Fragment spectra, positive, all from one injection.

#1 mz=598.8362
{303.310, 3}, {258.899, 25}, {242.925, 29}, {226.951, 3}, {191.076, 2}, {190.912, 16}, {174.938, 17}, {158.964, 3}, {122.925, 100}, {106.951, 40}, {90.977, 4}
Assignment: Likely inorganic or metal-containing ion. RT 52 s.

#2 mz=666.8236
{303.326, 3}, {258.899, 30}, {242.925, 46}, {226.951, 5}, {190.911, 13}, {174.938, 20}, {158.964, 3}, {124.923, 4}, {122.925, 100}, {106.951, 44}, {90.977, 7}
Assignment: Likely inorganic or metal-containing ion. RT 52 s.

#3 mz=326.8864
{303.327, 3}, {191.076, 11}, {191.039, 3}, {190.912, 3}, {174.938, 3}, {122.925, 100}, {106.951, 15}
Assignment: Likely inorganic or metal-containing ion. RT 54 s.

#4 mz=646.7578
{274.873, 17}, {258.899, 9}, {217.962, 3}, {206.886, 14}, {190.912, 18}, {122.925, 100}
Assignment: Likely inorganic or metal-containing ion. RT 54 s.

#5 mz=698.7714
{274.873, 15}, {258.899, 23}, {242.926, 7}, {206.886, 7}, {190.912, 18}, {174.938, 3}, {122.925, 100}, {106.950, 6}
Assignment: Likely inorganic or metal-containing ion. RT 55 s.

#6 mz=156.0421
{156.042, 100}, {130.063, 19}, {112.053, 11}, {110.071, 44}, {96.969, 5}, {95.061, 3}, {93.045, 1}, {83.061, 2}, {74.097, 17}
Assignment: Neutral losses: CO2 to 112.053, C3H9N to 96.969. RT 55 s.

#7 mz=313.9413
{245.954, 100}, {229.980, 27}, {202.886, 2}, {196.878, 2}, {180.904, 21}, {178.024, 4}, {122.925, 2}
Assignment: Likely inorganic or metal-containing ion. RT 56 s.

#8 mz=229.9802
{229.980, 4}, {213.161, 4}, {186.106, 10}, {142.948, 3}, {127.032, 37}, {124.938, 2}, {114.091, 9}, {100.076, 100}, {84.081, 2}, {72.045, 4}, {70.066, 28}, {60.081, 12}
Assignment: Unknown. RT 57 s.

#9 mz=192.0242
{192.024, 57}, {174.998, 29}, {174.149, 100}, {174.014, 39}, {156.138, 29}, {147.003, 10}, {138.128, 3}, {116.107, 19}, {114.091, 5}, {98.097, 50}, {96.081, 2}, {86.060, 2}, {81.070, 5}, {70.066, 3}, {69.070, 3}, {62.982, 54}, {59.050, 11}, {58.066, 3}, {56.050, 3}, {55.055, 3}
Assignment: Neutral losses: NH3 to 174.998, H2O to 174.014, C5H7NO3 to 62.982. RT 57 s.

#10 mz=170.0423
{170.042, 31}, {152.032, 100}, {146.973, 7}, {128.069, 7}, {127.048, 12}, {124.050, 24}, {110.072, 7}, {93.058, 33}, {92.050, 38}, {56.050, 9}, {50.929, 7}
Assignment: Likely glutamic acid, NC(CCC(=O)O)C(=O)O (C5H9NO4, [M+Na]+). RT 58 s.

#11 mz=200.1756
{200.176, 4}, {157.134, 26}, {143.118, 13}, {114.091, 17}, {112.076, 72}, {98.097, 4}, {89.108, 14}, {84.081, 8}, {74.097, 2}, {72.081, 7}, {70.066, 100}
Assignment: Likely formula C10H21N3O ([M+H]+, ion C10H22N3O+). RT 60 s.
Peaks: 70.066 = C4H8N+ | 72.081 = C4H10N+ | 84.081 = C5H10N+ | 89.108 = C4H13N2+ | 112.076 = C6H10NO+ (loss of C4H12N2) | 114.091 = C6H12NO+ (loss of C4H10N2) | 143.118 = C7H15N2O+ (loss of C3H7N) | 157.134 = C8H17N2O+ (loss of C2H5N) | 200.176 = C10H22N3O+ (precursor)

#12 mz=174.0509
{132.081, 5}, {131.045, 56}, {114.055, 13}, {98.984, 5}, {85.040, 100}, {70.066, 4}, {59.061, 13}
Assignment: Likely formula C5H7N3O4 ([M+H]+, ion C5H8N3O4+). RT 62 s.
Peaks: 59.061 = C2H7N2+ | 85.040 = C3H5N2O+ (loss of C2H3NO3) | 131.045 = C4H7N2O3+ (loss of HNCO)
Candidates for C5H7N3O4 [M+H]+, with the chance of each: 0.20 NC(=O)N1C(=O)NCC1C(=O)O (in silico) | 0.80 something else

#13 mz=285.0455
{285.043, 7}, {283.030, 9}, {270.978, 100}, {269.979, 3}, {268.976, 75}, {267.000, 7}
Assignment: Likely inorganic or metal-containing ion. RT 67 s.

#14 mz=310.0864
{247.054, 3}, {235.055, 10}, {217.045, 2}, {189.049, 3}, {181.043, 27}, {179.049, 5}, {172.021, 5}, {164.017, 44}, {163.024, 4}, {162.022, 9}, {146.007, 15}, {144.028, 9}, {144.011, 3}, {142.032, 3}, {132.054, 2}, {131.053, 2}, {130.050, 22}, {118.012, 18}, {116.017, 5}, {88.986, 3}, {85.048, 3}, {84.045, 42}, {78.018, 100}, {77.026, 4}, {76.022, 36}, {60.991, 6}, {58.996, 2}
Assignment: Neutral losses: C2H5NO2 to 235.055, C5H7NO3 to 181.043. Fragments with one fitting formula: 130.050 C5H8NO3+, 84.045 C4H6NO+. Often a marker: 84.045 (glutamate or glutamine fragment); isomers are possible. RT 71 s.

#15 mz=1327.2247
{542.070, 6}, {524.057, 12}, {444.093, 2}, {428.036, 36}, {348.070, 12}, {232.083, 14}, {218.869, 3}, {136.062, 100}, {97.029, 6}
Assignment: Fragments with one fitting formula: 136.062 C5H6N5+, 97.029 C5H5O2+. Often a marker: 136.062 (protonated adenine); isomers are possible. RT 71 s.

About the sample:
Source: Escherichia coli
Mass spectrometer: Q Exactive HF
Preparation in this study: Cells extracted with 20% or 80% methanol; analysed by LC-MS/MS on a Q Exactive HF.
Extract: 80% methanol
Strain: BW25113
Genotype: cutA knockout
Project: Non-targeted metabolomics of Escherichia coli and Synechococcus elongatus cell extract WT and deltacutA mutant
